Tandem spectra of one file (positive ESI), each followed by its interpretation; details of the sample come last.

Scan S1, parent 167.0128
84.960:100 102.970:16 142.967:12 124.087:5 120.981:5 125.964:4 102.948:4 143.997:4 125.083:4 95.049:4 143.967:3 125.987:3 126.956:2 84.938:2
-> Reads as inorganic or metal-containing ion. (p = 0.80). Observed at 389 s.

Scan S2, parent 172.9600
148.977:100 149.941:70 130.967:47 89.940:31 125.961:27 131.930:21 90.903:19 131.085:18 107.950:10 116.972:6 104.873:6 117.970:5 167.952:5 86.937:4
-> Reads as inorganic or metal-containing ion. (p = 0.80). Observed at 394 s.

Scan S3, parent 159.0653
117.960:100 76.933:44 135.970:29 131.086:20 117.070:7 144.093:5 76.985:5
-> Reads as inorganic or metal-containing ion. (p = 0.80). Observed at 402 s.

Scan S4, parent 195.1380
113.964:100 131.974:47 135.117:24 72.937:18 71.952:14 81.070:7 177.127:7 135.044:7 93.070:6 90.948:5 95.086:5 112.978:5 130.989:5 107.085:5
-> Neutral losses: C2H4O2 to 135.117. Main product ions: 135.117 C10H15+, 81.070 C6H9+. Ion C12H19O2+, likely [M+H]+ of C12H18O2; structure open. Much of the strong signal is not assigned to this ion. Observed at 404 s.

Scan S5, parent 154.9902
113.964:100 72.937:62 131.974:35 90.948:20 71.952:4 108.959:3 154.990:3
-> Reads as inorganic or metal-containing ion. (p = 0.80). Observed at 405 s.

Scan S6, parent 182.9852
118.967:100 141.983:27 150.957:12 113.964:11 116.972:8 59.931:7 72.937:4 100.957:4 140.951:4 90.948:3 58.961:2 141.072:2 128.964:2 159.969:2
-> Reads as inorganic or metal-containing ion. (p = 0.80). Observed at 405 s.

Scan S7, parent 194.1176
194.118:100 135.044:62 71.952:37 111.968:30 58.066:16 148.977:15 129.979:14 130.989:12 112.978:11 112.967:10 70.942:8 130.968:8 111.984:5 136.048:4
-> Neutral losses: C3H9N to 135.044. Ion C11H16NO2+, likely [M]+ of C11H16NO2; structure open. Observed at 407 s.

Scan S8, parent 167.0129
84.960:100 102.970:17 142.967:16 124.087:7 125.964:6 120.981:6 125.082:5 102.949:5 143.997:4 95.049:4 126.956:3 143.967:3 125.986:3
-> Reads as inorganic or metal-containing ion. (p = 0.80). Observed at 412 s.

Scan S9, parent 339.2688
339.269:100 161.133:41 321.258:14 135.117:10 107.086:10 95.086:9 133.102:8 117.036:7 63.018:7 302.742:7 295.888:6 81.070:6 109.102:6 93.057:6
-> Neutral losses: H2O to 321.258. Tentative composition C24H35O+. This scan alone may not settle the call. (p = 0.71). Observed at 413 s.
Candidates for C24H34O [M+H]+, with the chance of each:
- 0.11 CC12CCC3C(CCC4CC(=C5C=CC=C5)CCC43C)C1CCC2O
- 0.89 other

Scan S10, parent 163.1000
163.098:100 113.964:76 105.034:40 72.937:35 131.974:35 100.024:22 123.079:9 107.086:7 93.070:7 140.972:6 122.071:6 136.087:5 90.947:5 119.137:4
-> Fragments with one fitting formula: 107.086 C8H11+, 93.070 C7H9+. Observed at 415 s.

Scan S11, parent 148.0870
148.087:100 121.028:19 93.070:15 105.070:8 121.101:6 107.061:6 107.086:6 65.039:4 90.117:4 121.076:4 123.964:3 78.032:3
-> Neutral losses: HCN to 121.076. Composition C8H10N3+; not identified further. Observed at 416 s.

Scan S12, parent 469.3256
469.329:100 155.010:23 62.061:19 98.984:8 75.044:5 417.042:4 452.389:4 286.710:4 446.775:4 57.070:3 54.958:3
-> Fragments with one fitting formula: 75.044 C3H7O2+, 62.061 C2H8NO+, 57.070 C4H9+. Observed at 419 s.

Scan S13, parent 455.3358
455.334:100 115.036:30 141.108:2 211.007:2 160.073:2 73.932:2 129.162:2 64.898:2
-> Composition C24H48NaO6+; not identified further. This scan alone may not settle the call. (p = 0.93). Observed at 420 s.

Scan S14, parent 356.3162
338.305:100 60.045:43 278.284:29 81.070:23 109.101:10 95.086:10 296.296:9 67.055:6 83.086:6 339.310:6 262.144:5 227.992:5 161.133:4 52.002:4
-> Neutral losses: H2O to 338.305. Probably Cer 21:1;O2, C21H41NO3, as [M+H]+. (p = 0.90). Observed at 423 s.

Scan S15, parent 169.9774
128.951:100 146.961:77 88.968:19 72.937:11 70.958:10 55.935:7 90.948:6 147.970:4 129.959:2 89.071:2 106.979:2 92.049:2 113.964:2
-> Reads as inorganic or metal-containing ion. (p = 0.80). Observed at 424 s.

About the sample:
Species: Rattus
Acquired on: Q Exactive
Preparation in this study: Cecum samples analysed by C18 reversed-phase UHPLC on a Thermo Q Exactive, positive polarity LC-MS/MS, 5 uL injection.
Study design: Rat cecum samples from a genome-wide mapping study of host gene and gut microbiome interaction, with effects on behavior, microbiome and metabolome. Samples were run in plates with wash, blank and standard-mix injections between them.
Material: cecum
Method: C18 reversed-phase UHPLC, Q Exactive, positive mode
Dataset: SEED - Rat Cecum
MassIVE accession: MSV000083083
